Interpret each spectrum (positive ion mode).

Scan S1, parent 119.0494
w 0-10% | 92.0581; 103.0546; 117.0701
m 10-30% | 59.0612; 65.0394 [C5H5+ (loss of C3H2O)]; 119.0494 [C8H7O+ precursor]
vs 70-100% | 91.0548 [C7H7+ (loss of CO)]
Assignment: Best ion formula, uncertain: C8H7O+. The call may need more than this one scan. Energy setting: 27.5.
Chance of each structure for C8H8O2 [M+H-H2O]+: Phenylacetic acid, O=C(O)Cc1ccccc1 (0.23); other (0.77)

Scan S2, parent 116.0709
w 0-10% | 116.0710 [C5H10NO2+ precursor]
vs 70-100% | 70.0659 [C4H8N+ (loss of CH2O2)]
Assignment: Ion C5H10NO2+, likely [M+H]+ of C5H9NO2; structure open. Energy setting: 27.5.
Chance of each structure for C5H9NO2 [M+H]+: Proline, O=C(O)C1CCCN1 (0.36); Allylglycine, C=CCC(N)C(=O)O (0.04); 2-amino-3-methylbut-3-enoic acid, C=C(C)C(N)C(=O)O (0.03); other (0.57)

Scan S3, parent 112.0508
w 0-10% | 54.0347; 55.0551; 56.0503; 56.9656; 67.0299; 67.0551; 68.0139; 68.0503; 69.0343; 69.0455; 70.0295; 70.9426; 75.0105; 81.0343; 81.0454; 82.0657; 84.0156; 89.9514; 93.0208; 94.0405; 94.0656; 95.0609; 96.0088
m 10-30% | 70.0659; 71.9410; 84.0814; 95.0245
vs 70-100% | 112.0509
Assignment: Ion C4H6N3O+, likely [M+H]+ of C4H5N3O; structure open. Energy setting: 27.5.

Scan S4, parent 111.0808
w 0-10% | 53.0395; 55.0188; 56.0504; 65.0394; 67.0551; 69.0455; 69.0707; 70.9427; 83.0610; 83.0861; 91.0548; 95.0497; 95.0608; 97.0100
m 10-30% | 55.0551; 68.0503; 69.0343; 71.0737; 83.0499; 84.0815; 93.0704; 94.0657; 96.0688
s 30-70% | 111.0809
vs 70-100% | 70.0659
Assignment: Mass differences fit H2O to 93.0704, C2H4 to 83.0499, C3H6 to 69.0343. Low-mass fragments fit 95.0497 C6H7O+, 93.0704 C7H9+. Energy setting: 27.5.

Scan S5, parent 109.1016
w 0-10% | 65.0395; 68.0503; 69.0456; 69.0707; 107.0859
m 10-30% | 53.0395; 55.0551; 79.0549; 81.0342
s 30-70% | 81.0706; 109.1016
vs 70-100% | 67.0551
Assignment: Mass differences fit C2H4 to 81.0706, C3H6 to 67.0551, C4H8 to 53.0395. Energy setting: 27.5.

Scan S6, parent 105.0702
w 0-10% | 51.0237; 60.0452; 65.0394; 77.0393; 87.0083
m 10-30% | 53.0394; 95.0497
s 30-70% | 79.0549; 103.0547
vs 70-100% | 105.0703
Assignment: Low-mass fragments fit 103.0547 C8H7+. Energy setting: 27.5.

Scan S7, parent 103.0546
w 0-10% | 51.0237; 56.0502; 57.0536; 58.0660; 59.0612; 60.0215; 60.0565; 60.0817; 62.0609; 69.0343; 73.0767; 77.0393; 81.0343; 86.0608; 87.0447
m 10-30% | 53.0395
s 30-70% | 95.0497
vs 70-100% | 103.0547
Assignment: Best ion formula, uncertain: C8H7+. The call may need more than this one scan. Energy setting: 27.5.

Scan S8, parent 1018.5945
m 10-30% | 81.0341 [C5H5O+]; 83.0498 [C5H7O+]; 83.0862 [C6H11+]; 95.0497 [C6H7O+]; 97.0653 [C6H9O+]; 109.1015 [C8H13+]; 117.0702 [C9H9+]; 121.1014 [C9H13+]; 131.0857 [C10H11+]; 135.1169 [C10H15+]; 145.1012 [C11H13+]; 147.1166 [C11H15+]; 149.0961 [C10H13O+]; 149.1326 [C11H17+]; 159.1168 [C12H15+]; 163.1118 [C11H15O+]; 227.1274 [C12H19O4+]; 255.1581; 257.1896 [C18H25O+]; 367.2473 [C21H35O5+]; 449.2902 [C26H41O6+]; 623.4315
s 30-70% | 91.0548 [C7H7+]; 93.0704 [C7H9+]; 95.0860 [C7H11+]; 105.0703 [C8H9+]; 107.0859 [C8H11+]; 119.0858 [C9H11+]; 133.1013 [C10H13+]; 269.1746 [C15H25O4+]; 275.2006 [C18H27O2+]; 349.2373 [C21H33O4+]; 463.3055 [C27H43O6+]
vs 70-100% | 79.0549 [C6H7+]; 81.0705 [C6H9+]; 543.3681
Assignment: Best ion formula, uncertain: C51H88NO19+. Energy setting: 27.5.

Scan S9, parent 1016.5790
w 0-10% | 83.0498 [C5H7O+]; 97.0653 [C6H9O+]
m 10-30% | 81.0342 [C5H5O+]; 83.0862 [C6H11+]; 95.0496 [C6H7O+]; 95.0861 [C7H11+]; 97.0289 [C5H5O2+]; 97.1017 [C7H13+]; 105.0703 [C8H9+]; 107.0495 [C7H7O+]; 109.1017 [C8H13+]; 117.0702 [C9H9+]; 119.0857 [C9H11+]; 121.1016 [C9H13+]; 125.0963 [C8H13O+]; 131.0856 [C10H11+]; 133.1013 [C10H13+]; 145.1011 [C11H13+]; 149.0960 [C10H13O+]; 159.1167 [C12H15+]; 223.1328 [C13H19O3+]; 227.1276 [C12H19O4+]; 273.1848 [C18H25O2+]; 275.2001 [C18H27O2+]; 349.2372 [C21H33O4+]; 545.3476; 639.4260 [C39H59O7+]
s 30-70% | 79.0549 [C6H7+]; 81.0706 [C6H9+]; 91.0548 [C7H7+]; 93.0704 [C7H9+]; 107.0859 [C8H11+]; 269.1748 [C15H25O4+]; 365.2325 [C21H33O5+]
vs 70-100% | 291.1954 [C18H27O3+]; 559.3629 [C33H51O7+]
Assignment: Best ion formula, uncertain: C51H86NO19+. Energy setting: 27.5.

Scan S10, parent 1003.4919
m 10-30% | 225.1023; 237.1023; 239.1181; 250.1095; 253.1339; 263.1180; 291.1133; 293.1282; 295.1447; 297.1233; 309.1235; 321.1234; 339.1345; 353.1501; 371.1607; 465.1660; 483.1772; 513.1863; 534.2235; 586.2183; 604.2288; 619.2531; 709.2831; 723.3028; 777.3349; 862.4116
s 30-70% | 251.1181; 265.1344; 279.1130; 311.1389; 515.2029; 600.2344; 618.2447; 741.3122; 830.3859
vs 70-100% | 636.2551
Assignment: Not annotated. Energy setting: 27.5.

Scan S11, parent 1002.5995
m 10-30% | 83.0862 [C6H11+]; 85.0291 [C4H5O2+]; 95.0496 [C6H7O+]; 109.1015 [C8H13+]; 135.1169 [C10H15+]; 143.0856 [C11H11+]; 149.1327 [C11H17+]; 155.0852 [C12H11+]; 157.1013 [C12H13+]; 161.1324 [C12H17+]; 169.1011 [C13H13+]; 171.1169 [C13H15+]; 173.1321 [C13H17+]; 183.1168 [C14H15+]; 185.1331 [C14H17+]; 197.1326 [C15H17+]; 259.2056 [C18H27O+]; 333.2430 [C21H33O3+]; 527.3746
s 30-70% | 95.0861 [C7H11+]; 107.0860 [C8H11+]; 117.0701 [C9H9+]; 119.0858 [C9H11+]; 121.1014 [C9H13+]; 129.0700 [C10H9+]; 131.0857 [C10H11+]; 133.1012 [C10H13+]; 145.1012 [C11H13+]; 147.1168 [C11H15+]; 159.1169 [C12H15+]
vs 70-100% | 79.0549 [C6H7+]; 81.0706 [C6H9+]; 91.0548 [C7H7+]; 93.0704 [C7H9+]; 105.0703 [C8H9+]; 609.4509 [C39H61O5+]
Assignment: Best ion formula, uncertain: C51H88NO18+. Energy setting: 27.5.

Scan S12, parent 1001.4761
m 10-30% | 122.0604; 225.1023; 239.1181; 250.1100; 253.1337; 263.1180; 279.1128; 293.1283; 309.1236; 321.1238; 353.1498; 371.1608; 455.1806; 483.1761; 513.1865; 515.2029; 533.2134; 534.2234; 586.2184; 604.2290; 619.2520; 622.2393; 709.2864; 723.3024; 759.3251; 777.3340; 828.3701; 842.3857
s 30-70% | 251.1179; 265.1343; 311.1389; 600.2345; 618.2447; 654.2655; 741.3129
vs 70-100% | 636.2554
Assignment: Low-mass fragments fit 122.0604 C7H8NO+. Energy setting: 27.5.

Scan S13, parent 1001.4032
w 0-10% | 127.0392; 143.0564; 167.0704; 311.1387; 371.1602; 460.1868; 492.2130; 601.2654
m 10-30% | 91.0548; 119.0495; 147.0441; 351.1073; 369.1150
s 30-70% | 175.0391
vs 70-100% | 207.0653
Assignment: Low-mass fragments fit 167.0704 C9H11O3+, 127.0392 C6H7O3+, 91.0548 C7H7+. Energy setting: 27.5.

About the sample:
Study organism: Wisteria sinensis
Instrument: Q Exactive
Title: Reference metabolome of Wisteria sinensis, several tissues, redundant spectra removed
